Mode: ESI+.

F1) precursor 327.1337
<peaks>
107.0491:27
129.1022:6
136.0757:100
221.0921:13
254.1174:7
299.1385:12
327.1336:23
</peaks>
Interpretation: Likely O=C1NC(Cc2ccc(O)cc2)C(=O)NC1Cc1ccc(O)cc1 or a close isomer (C18H18N2O4, [M+H]+). Estimated probability 0.79. Elutes at 1.5 min.
Structure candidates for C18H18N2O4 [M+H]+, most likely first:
  O=C1NC(Cc2ccc(O)cc2)C(=O)NC1Cc1ccc(O)cc1 (0.79)
  something else (0.21)
Fragment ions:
  327.1336 = C18H19N2O4+ precursor
  299.1385 = C17H19N2O3+ (loss of CO)
  254.1174 = C16H16NO2+ (loss of C2H3NO2)
  221.0921 = C11H13N2O3+ (loss of C7H6O)
  136.0757 = C8H10NO+ (loss of C10H9NO3)
  129.1022 = C6H13N2O+ (loss of C12H6O3)
  107.0491 = C7H7O+

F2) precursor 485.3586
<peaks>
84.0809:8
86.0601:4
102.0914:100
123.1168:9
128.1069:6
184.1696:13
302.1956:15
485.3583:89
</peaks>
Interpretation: [M+H]+ of C26H48N2O6, probably CC1(C)CC(OC(=O)CCC(=O)OC2CC(C)(C)N(CCO)C(C)(C)C2)CC(C)(C)N1CCO. Estimated probability 0.71. Elutes at 1.5 min.
Structure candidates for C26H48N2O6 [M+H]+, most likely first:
  CC1(C)CC(OC(=O)CCC(=O)OC2CC(C)(C)N(CCO)C(C)(C)C2)CC(C)(C)N1CCO (0.71)
  CCON1C(C)(C)CC(OC(=O)CCC(=O)OC2CC(C)(C)N(OCC)C(C)(C)C2)CC1(C)C (0.04)
  something else (0.25)
Fragment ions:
  485.3583 = C26H49N2O6+ precursor
  302.1956 = C15H28NO5+ (*OC(=O)CCC(=O)OC1CC(C)(C)N(CCO)C(C)(C)C1)
  184.1696 = C11H22NO+ (*C1CC(C)(C)N(CCO)C(C)(C)C1)
  128.1069 = C7H14NO+
  123.1168 = C9H15+
  102.0914 = C5H12NO+
  86.0601 = C4H8NO+
  84.0809 = C5H10N+ tetrahydropyridinium (piperidine type)

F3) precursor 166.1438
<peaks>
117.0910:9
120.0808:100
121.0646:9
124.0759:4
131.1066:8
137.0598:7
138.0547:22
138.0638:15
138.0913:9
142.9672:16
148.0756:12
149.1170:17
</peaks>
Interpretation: Ion formula probably C7H20NO3+. A better scan would help confirm this. Some main peaks are unassigned, so the spectrum may be mixed. Elutes at 1.6 min.

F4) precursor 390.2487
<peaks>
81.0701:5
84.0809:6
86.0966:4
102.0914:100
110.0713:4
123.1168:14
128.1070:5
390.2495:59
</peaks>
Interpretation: C19H36NO7+; most likely C19H35NO7 as [M+H]+. No structure assigned. Estimated probability 0.70. Elutes at 1.6 min.
Fragment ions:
  390.2495 = C19H36NO7+ precursor
  128.1070 = C7H14NO+
  123.1168 = C9H15+
  102.0914 = C5H12NO+
  86.0966 = C5H12N+
  84.0809 = C5H10N+
  81.0701 = C6H9+

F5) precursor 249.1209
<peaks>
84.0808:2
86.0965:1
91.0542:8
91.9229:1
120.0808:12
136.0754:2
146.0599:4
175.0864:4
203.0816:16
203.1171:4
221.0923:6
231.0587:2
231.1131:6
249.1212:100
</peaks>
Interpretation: C11H18N2NaO3+; most likely C11H18N2O3 as [M+Na]+. No structure assigned. Another ion of the same compound would help confirm this. Estimated probability 0.76. Elutes at 1.6 min.
Fragment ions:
  249.1212 = C11H18N2NaO3+ precursor
  175.0864 = C10H11N2O+ (loss of CH7NaO2)
  146.0599 = C9H8NO+ (loss of C2H10NNaO2)
  136.0754 = C8H10NO+ (loss of C3H8NNaO2)
  120.0808 = C8H10N+ (loss of C3H8NNaO3)
  91.0542 = C7H7+ (loss of C4H11N2NaO3)
  86.0965 = C5H12N+ (loss of C6H6NNaO3)
  84.0808 = C5H10N+ (loss of C6H8NNaO3)

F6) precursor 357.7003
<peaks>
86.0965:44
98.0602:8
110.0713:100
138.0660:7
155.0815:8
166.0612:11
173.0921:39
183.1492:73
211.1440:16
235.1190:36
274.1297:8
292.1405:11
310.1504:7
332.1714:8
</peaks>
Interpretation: By mass alone: 155.0815 C7H11N2O2+, 138.0660 C6H8N3O+, 110.0713 C5H8N3+, 98.0602 C5H8NO+, 86.0965 C5H12N+. Often a marker: 110.0713 (histidine immonium), 86.0965 (leucine or isoleucine immonium); isomers are possible. No formula scored well. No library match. Elutes at 1.6 min.

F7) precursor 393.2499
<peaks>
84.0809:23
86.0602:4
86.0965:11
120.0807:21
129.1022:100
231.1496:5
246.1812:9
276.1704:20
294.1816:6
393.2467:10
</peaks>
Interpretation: Likely Phe-Lys-Val, CC(C)C(NC(=O)C(CCCCN)NC(=O)C(N)Cc1ccccc1)C(=O)O or a close isomer (C20H32N4O4, [M+H]+). Estimated probability 0.72. Elutes at 1.7 min.
Structure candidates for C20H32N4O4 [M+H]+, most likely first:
  Phe-Lys-Val, CC(C)C(NC(=O)C(CCCCN)NC(=O)C(N)Cc1ccccc1)C(=O)O (0.72)
  something else (0.28)
Fragment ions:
  393.2467 = C20H33N4O4+ precursor
  294.1816 = C15H24N3O3+ (loss of C5H9NO)
  276.1704 = C15H22N3O2+ (loss of C5H11NO2)
  246.1812 = C11H24N3O3+ (loss of C9H9NO)
  231.1496 = C14H19N2O+ (loss of C6H14N2O3)
  129.1022 = C6H13N2O+
  120.0807 = C8H10N+
  86.0965 = C5H12N+
  86.0602 = C4H8NO+
  84.0809 = C5H10N+

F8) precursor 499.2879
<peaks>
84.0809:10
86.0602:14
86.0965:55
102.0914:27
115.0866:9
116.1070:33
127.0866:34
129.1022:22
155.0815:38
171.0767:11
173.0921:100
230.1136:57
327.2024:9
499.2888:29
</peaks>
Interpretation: By mass alone: 173.0921 C7H13N2O3+, 171.0767 C7H11N2O3+, 155.0815 C7H11N2O2+, 129.1022 C6H13N2O+, 127.0866 C6H11N2O+, 116.1070 C6H14NO+, 115.0866 C5H11N2O+, 102.0914 C5H12NO+, 86.0965 C5H12N+, 86.0602 C4H8NO+, 84.0809 C5H10N+. Often a marker: 86.0965 (leucine or isoleucine immonium); isomers are possible. Candidate ion formulas, none certain: C22H39N6O7+ (100% of fragment height). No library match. Elutes at 1.8 min.

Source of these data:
Organism or sample type: Homo sapiens
Acquired on: Q Exactive
Run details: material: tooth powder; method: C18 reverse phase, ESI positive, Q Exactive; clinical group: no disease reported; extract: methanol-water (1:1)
Project: phase2 1000 teeth
MassIVE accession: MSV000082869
